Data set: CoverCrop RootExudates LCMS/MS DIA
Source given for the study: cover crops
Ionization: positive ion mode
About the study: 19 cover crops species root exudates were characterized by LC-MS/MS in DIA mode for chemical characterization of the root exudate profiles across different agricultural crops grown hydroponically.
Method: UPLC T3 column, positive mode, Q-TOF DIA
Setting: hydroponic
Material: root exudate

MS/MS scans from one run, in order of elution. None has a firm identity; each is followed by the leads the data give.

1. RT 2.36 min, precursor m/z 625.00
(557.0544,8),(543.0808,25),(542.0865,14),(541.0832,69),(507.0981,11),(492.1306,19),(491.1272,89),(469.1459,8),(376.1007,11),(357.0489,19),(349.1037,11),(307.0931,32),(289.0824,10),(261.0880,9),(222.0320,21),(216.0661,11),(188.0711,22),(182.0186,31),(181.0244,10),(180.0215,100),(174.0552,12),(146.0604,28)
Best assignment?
Likely inorganic or metal-containing ion. This scan alone may not settle the call. Estimated probability 0.78.

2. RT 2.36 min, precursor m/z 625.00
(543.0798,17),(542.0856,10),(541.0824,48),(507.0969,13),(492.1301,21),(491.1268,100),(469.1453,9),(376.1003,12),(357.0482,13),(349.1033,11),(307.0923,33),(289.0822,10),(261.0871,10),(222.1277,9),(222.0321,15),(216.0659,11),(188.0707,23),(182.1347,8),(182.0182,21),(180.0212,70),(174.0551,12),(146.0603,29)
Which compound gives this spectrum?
Likely inorganic or metal-containing ion. This scan alone may not settle the call. Estimated probability 0.78.

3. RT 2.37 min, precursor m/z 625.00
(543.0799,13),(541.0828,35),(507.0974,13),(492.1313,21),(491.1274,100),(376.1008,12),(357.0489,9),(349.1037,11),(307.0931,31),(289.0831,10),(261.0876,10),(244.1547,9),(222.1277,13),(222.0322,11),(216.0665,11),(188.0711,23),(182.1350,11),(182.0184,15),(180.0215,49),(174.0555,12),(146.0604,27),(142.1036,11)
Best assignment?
Likely inorganic or metal-containing ion. This scan alone may not settle the call. Estimated probability 0.78.

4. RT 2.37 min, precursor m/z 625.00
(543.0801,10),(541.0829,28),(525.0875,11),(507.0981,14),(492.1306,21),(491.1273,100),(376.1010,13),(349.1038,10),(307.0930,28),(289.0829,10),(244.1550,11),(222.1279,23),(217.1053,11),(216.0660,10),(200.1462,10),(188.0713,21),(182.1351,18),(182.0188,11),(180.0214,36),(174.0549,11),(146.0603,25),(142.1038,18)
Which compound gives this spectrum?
Likely inorganic or metal-containing ion. This scan alone may not settle the call. Estimated probability 0.78.

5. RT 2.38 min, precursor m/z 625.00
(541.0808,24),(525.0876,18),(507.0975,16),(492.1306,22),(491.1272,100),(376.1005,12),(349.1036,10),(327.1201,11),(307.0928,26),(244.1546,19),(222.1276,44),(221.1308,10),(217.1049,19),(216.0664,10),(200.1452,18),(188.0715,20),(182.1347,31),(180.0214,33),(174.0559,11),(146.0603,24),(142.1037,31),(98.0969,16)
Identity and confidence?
Likely inorganic or metal-containing ion. This scan alone may not settle the call. Estimated probability 0.78.

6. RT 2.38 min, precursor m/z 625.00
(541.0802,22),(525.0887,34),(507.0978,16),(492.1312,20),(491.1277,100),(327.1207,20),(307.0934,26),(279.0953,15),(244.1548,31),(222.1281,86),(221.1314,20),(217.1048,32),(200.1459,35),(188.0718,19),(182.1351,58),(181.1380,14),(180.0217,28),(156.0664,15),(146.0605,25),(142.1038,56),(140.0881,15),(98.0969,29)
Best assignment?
Likely inorganic or metal-containing ion. This scan alone may not settle the call. Estimated probability 0.78.

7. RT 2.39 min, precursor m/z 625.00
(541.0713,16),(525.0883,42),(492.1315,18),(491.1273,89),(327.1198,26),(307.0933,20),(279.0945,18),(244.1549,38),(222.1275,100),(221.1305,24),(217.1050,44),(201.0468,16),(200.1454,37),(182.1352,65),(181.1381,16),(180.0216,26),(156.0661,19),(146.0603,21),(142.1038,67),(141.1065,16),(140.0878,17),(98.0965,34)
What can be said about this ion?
Likely inorganic or metal-containing ion. This scan alone may not settle the call. Estimated probability 0.78.

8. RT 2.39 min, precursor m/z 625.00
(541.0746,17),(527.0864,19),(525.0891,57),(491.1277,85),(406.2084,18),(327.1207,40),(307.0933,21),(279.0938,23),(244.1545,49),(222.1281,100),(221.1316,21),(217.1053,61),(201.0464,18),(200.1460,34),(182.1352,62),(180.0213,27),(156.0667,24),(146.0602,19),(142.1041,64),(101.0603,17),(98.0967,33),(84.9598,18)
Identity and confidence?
Likely inorganic or metal-containing ion. This scan alone may not settle the call. Estimated probability 0.78.

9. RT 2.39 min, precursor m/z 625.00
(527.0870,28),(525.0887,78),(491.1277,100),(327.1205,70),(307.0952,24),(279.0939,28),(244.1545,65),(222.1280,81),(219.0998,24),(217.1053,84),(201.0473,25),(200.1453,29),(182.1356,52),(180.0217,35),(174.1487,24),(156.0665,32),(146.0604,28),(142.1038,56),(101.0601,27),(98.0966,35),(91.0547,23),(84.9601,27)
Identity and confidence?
Likely inorganic or metal-containing ion. This scan alone may not settle the call. Estimated probability 0.78.

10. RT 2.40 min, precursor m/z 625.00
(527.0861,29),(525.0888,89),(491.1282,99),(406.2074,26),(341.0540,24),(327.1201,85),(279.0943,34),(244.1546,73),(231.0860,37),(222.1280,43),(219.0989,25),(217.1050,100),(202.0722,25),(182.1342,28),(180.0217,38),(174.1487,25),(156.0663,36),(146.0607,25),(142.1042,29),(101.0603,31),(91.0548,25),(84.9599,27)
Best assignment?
Likely inorganic or metal-containing ion. This scan alone may not settle the call. Estimated probability 0.78.

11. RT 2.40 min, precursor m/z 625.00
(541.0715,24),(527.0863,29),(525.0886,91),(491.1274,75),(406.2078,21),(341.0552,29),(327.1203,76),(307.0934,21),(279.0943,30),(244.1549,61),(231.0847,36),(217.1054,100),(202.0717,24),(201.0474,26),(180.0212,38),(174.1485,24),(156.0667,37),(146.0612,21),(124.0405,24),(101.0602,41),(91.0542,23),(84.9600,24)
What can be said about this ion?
Likely inorganic or metal-containing ion. This scan alone may not settle the call. Estimated probability 0.78.

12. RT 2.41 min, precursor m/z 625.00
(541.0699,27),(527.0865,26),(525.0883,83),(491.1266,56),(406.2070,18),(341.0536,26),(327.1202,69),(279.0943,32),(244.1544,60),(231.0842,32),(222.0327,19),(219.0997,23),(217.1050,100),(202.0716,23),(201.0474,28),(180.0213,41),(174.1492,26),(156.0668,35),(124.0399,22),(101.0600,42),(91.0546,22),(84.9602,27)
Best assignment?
Likely inorganic or metal-containing ion. This scan alone may not settle the call. Estimated probability 0.78.

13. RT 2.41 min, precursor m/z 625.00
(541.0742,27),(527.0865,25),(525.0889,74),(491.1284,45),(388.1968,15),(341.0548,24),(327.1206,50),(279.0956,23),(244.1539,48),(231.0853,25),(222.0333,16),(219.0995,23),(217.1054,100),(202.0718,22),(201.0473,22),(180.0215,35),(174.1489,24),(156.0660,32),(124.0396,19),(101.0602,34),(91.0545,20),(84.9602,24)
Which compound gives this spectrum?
Likely inorganic or metal-containing ion. This scan alone may not settle the call. Estimated probability 0.78.

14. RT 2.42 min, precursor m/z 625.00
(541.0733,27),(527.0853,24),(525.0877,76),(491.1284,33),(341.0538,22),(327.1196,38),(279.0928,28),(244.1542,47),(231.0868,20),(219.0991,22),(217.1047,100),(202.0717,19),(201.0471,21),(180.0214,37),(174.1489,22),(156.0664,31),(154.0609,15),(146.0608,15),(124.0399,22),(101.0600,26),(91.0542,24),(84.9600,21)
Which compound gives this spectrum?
Likely inorganic or metal-containing ion. This scan alone may not settle the call. Estimated probability 0.78.

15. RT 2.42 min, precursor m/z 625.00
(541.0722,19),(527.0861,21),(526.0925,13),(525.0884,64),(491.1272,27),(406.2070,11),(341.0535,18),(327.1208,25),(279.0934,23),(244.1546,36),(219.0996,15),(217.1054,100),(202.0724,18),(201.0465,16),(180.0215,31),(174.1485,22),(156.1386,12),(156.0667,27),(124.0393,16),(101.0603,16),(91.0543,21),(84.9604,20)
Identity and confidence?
Likely inorganic or metal-containing ion. This scan alone may not settle the call. Estimated probability 0.78.

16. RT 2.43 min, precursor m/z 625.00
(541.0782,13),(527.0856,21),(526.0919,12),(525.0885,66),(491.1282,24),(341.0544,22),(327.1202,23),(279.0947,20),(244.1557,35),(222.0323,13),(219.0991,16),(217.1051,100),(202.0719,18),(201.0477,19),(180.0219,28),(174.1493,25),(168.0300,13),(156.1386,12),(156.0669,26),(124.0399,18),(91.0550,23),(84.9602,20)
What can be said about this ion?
Likely inorganic or metal-containing ion. This scan alone may not settle the call. Estimated probability 0.78.

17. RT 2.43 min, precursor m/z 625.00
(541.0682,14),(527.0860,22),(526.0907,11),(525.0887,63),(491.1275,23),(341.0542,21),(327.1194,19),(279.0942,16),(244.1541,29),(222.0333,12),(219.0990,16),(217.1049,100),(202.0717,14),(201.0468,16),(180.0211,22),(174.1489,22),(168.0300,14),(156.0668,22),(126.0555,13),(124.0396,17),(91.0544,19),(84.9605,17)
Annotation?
Likely inorganic or metal-containing ion. This scan alone may not settle the call. Estimated probability 0.78.

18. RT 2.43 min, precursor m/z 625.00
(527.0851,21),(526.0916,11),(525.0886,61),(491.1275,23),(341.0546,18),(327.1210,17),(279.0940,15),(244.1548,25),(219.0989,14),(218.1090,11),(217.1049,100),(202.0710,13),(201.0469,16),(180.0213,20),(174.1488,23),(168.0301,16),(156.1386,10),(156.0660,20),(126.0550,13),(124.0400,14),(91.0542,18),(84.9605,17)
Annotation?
Likely inorganic or metal-containing ion. This scan alone may not settle the call. Estimated probability 0.78.

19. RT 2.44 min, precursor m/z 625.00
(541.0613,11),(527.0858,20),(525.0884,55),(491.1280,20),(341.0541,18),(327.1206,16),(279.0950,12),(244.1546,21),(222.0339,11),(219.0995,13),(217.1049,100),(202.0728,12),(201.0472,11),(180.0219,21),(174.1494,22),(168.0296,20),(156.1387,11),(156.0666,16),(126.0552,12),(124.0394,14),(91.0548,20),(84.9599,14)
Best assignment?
Likely inorganic or metal-containing ion. This scan alone may not settle the call. Estimated probability 0.78.

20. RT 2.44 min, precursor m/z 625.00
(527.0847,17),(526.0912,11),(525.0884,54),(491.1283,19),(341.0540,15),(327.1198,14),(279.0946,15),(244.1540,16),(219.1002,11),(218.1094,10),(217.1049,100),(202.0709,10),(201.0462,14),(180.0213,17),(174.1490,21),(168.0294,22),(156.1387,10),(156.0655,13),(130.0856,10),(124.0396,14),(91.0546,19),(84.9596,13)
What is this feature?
Likely inorganic or metal-containing ion. This scan alone may not settle the call. Estimated probability 0.78.

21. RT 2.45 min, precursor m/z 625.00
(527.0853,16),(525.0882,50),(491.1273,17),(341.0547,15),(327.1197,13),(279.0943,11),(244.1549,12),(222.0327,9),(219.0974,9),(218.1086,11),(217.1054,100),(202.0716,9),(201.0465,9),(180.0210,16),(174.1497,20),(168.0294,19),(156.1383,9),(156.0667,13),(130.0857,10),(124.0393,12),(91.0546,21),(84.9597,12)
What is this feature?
Likely inorganic or metal-containing ion. This scan alone may not settle the call. Estimated probability 0.78.

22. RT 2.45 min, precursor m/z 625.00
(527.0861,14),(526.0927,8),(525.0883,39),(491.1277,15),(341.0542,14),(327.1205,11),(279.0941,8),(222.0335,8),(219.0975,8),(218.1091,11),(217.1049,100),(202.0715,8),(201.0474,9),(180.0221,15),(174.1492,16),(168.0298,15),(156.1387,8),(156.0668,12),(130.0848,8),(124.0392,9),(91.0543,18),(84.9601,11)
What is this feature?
Likely inorganic or metal-containing ion. This scan alone may not settle the call. Estimated probability 0.78.
